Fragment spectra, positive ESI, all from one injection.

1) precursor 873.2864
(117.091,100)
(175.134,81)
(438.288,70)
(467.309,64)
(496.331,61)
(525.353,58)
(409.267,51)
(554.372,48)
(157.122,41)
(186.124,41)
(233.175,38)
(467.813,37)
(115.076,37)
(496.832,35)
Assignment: Small ions: 117.091 C6H13O2+, 115.076 C6H11O2+. No confident formula. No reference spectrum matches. It comes off at 6.7 min.

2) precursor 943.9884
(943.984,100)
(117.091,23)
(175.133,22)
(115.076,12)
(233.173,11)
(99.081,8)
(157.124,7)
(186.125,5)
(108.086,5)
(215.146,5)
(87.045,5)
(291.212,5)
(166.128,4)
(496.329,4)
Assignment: Small ions: 115.076 C6H11O2+, 99.081 C6H11O+, 87.045 C4H7O2+. No confident formula. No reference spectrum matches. It comes off at 6.7 min.

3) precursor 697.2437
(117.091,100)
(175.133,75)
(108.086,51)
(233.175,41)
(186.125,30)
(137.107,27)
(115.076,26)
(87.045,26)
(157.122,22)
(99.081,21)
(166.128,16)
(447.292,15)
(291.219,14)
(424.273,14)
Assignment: Small ions: 115.076 C6H11O2+, 99.081 C6H11O+, 87.045 C4H7O2+. No confident formula. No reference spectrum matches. It comes off at 6.7 min.

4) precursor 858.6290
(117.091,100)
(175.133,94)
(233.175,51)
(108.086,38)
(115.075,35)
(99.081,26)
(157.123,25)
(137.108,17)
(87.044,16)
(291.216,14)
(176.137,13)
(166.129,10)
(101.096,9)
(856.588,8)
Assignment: Small ions: 137.108 C8H13N2+, 99.081 C6H11O+, 87.044 C4H7O2+. No confident formula. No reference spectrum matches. It comes off at 6.7 min.

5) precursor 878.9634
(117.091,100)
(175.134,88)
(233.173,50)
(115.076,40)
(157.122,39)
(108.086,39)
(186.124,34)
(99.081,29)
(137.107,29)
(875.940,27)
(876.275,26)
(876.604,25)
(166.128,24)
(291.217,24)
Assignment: Small ions: 115.076 C6H11O2+, 99.081 C6H11O+. No confident formula. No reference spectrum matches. It comes off at 6.8 min.

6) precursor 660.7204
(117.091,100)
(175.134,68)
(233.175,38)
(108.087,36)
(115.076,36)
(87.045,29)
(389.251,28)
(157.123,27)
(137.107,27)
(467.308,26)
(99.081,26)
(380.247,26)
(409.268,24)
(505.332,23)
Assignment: Small ions: 117.091 C6H13O2+, 115.076 C6H11O2+, 99.081 C6H11O+, 87.045 C4H7O2+. No confident formula. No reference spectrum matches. It comes off at 6.8 min.

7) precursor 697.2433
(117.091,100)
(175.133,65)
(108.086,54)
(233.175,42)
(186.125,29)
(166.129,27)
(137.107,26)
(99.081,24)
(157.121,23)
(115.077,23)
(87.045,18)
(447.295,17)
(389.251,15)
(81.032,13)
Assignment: Small ions: 137.107 C8H13N2+, 99.081 C6H11O+. No confident formula. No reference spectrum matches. It comes off at 6.8 min.

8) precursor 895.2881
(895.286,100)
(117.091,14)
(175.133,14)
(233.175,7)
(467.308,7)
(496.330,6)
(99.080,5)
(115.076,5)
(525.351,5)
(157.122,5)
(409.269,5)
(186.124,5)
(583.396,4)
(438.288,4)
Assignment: Small ions: 115.076 C6H11O2+. No confident formula. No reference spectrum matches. It comes off at 6.8 min.

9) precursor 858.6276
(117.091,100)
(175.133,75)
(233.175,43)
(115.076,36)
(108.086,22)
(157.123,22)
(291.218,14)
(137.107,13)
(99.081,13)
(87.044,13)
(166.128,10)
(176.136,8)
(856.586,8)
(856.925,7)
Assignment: Small ions: 137.107 C8H13N2+, 87.044 C4H7O2+. No confident formula. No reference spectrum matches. It comes off at 6.8 min.

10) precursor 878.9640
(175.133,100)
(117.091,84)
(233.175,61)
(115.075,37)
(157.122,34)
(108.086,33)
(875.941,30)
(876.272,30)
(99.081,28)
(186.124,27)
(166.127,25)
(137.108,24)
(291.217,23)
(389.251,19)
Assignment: Small ions: 137.108 C8H13N2+, 99.081 C6H11O+. No confident formula. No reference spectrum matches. It comes off at 6.8 min.

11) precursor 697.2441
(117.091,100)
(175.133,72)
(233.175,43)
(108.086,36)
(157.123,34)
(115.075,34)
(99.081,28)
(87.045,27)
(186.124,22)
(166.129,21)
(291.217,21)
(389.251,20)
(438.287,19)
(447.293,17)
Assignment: Small ions: 99.081 C6H11O+, 87.045 C4H7O2+. No confident formula. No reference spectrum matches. It comes off at 6.8 min.

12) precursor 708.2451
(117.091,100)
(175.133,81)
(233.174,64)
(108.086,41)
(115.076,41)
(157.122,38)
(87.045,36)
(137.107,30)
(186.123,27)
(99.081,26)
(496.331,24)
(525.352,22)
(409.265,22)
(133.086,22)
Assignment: Small ions: 137.107 C8H13N2+, 117.091 C6H13O2+, 115.076 C6H11O2+, 99.081 C6H11O+. No confident formula. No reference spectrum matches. It comes off at 6.8 min.

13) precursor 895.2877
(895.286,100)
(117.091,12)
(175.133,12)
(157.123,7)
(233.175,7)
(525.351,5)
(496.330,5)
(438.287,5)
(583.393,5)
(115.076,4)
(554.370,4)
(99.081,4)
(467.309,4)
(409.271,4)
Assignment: Small ions: 115.076 C6H11O2+. No confident formula. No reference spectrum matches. It comes off at 6.8 min.

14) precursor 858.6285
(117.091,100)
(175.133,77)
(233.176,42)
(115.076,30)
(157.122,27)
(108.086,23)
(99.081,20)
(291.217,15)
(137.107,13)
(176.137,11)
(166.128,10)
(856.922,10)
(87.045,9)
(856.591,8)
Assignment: Small ions: 137.107 C8H13N2+, 115.076 C6H11O2+, 99.081 C6H11O+, 87.045 C4H7O2+. No confident formula. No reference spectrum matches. It comes off at 6.8 min.

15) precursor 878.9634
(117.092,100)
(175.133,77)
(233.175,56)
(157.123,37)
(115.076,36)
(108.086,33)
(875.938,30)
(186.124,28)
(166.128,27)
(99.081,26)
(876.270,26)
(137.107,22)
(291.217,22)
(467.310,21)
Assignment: Small ions: 117.092 C6H13O2+, 115.076 C6H11O2+. No confident formula. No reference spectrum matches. It comes off at 6.8 min.

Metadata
MS platform: impact HD
Run type: blank
Data set: Akkermansia muciniphila BGC cloned vector
